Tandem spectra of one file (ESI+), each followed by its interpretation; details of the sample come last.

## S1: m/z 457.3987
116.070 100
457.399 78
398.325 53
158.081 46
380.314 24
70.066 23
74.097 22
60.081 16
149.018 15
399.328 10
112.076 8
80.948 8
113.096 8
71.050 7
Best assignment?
Fragments with one fitting formula: 116.070 C5H10NO2+, 113.096 C7H13O+, 112.076 C6H10NO+, 74.097 C4H12N+, 71.050 C4H7O+, 70.066 C4H8N+. Ranked ion formulas (unconfirmed): C26H53N2O4+ 0.46. Eluted at 15.4 min.

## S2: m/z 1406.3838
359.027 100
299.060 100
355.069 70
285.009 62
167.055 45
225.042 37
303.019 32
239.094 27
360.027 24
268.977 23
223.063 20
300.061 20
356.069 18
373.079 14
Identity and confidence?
Reads as siloxane background ion. Confidence 0.95. Eluted at 15.4 min.

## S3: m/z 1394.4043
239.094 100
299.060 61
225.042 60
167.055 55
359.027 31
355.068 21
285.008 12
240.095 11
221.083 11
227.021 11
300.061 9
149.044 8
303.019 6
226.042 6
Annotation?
Reads as siloxane background ion. Confidence 0.95. Eluted at 15.4 min.

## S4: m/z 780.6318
104.107 100 C5H14NO+
132.102 31 C6H14NO2+
780.637 30 C46H86NO8+ precursor
236.148 19 C10H22NO5+
498.376 14
516.387 12
500.392 10
95.086 8 C7H11+
252.143 7
68.900 6
501.398 6
144.101 6 C7H14NO2+
482.382 5
149.018 5
What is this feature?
C46H86NO8+; most likely C46H85NO8 as [M+H]+. No structure assigned. Confidence 0.73. Eluted at 15.4 min.

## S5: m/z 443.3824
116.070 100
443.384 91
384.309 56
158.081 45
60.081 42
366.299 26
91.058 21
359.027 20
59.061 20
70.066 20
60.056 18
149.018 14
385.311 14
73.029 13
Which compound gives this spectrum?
Neutral losses: C3H9N to 384.309. Ranked ion formulas (unconfirmed): C25H51N2O4+ 0.62. The first would be C25H50N2O4 as [M+H]+. If C25H51N2O4+: peaks explained: 384.309 C22H42NO4+, 366.299 C22H40NO3+, 158.081 C7H12NO3+, 116.070 C5H10NO2+, 73.029 C3H5O2+, 70.066 C4H8N+, 60.081 C3H10N+, 59.061 C2H7N2+. Eluted at 15.4 min.

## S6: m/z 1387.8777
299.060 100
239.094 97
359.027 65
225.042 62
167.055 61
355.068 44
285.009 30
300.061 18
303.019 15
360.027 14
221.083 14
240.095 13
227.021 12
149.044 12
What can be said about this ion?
Reads as siloxane background ion. Confidence 0.95. Eluted at 15.4 min.

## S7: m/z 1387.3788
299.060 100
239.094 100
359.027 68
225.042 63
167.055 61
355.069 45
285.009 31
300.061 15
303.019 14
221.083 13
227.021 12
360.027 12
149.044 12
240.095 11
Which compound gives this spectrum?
Reads as siloxane background ion. Confidence 0.95. Eluted at 15.4 min.

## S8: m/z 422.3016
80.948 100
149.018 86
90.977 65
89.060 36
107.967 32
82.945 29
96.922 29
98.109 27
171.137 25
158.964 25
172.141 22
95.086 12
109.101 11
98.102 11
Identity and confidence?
Fragments with one fitting formula: 109.101 C8H13+, 95.086 C7H11+, 89.060 C4H9O2+. Eluted at 15.5 min.

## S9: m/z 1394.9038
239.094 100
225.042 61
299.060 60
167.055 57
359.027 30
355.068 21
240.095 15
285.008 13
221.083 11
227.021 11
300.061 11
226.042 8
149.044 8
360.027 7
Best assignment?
Reads as siloxane background ion. Confidence 0.95. Eluted at 15.5 min.

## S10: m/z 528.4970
71.086 100 C5H11+
85.101 89 C6H13+
147.065 84 C6H11O4+
149.018 82
129.054 67 C6H9O3+
57.070 64 C4H9+
101.060 44 C5H9O2+
80.948 42
366.299 36
89.060 30
96.922 24
95.086 24 C7H11+
111.044 23 C6H7O2+
98.105 23
Best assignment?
Ion formula probably C32H66NO4+. This ion alone may not settle the call. Confidence 0.86. Eluted at 15.5 min.

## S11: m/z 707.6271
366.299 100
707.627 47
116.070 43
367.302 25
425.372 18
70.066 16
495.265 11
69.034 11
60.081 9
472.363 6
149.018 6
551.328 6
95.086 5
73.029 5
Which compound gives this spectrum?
Ranked ion formulas (unconfirmed): C43H83N2O5+ 0.75. If C43H83N2O5+: fragment formulas: 366.299 C22H40NO3+, 116.070 C5H10NO2+, 95.086 C7H11+, 73.029 C3H5O2+, 70.066 C4H8N+, 69.034 C4H5O+, 60.081 C3H10N+. Eluted at 15.5 min.

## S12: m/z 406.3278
360.322 100 C22H43NNaO+ (loss of CH2O2)
361.326 21
406.328 18 C23H45NNaO3+ precursor
149.018 3
98.104 2
80.948 2
Which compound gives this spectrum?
Ion formula probably C23H45NNaO3+. Confidence 0.65. Eluted at 15.5 min.

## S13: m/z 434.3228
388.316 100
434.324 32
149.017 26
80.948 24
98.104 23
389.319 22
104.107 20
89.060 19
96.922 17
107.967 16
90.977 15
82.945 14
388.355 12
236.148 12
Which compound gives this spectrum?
Fragments with one fitting formula: 104.107 C5H14NO+, 89.060 C4H9O2+. Eluted at 15.6 min.

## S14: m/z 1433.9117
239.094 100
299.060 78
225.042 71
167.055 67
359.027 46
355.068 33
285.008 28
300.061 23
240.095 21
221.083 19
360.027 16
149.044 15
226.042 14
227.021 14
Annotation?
Reads as siloxane background ion. Confidence 0.95. Eluted at 15.6 min.

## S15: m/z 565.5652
282.278 100 C18H36NO+
310.309 91
281.294 22 C18H37N2+
309.326 20 C20H41N2+
89.060 16
311.313 14
283.282 13
299.305 10 C18H39N2O+
133.086 10
149.018 9
327.336 7 C20H43N2O+
105.070 5 C8H9+
80.948 5
95.086 5 C7H11+
Best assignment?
Likely N-[2-(hexadecanoylamino)ethyl]octadecanamide, CCCCCCCCCCCCCCCCCC(=O)NCCNC(=O)CCCCCCCCCCCCCCC or a close isomer (C36H72N2O2, [M+H]+). Confidence 0.71. Eluted at 15.6 min.
Chance of each structure for C36H72N2O2 [M+H]+: N-[2-(hexadecanoylamino)ethyl]octadecanamide, CCCCCCCCCCCCCCCCCC(=O)NCCNC(=O)CCCCCCCCCCCCCCC, p=0.71; not listed, p=0.29

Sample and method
Acquired on: Q Exactive Plus
Run type: pooled QC
Data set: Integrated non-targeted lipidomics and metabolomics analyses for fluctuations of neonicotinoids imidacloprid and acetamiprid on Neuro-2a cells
